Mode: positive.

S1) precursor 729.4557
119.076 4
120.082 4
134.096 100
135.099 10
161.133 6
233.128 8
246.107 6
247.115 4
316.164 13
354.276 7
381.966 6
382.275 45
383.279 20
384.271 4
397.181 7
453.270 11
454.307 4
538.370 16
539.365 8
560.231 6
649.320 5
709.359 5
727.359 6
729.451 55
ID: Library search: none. Formula: undetermined. Fragments with one fitting formula: 161.133 C12H17+, 134.096 C9H12N+. Observed at 6.6 min.

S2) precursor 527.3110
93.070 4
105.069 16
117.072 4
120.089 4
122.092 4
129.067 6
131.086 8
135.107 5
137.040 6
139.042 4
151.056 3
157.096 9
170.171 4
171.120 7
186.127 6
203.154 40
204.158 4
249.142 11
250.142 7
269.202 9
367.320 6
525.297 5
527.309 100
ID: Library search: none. Formula: undetermined. Fragments with one fitting formula: 131.086 C10H11+, 105.069 C8H9+, 93.070 C7H9+. Observed at 6.7 min.

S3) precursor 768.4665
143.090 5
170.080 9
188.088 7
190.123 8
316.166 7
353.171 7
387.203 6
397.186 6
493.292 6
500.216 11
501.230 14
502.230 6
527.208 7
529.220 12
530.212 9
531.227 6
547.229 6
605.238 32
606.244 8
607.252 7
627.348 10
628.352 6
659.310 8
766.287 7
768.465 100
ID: Best ion formula, uncertain: C42H67NNaO10+. Observed at 6.6 min.

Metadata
Organism: Cyanobacteria
Acquired on: maXis
Project: Cyanobacteria Plate 32 33 34
Keywords: cyanobacterial extracts
MassIVE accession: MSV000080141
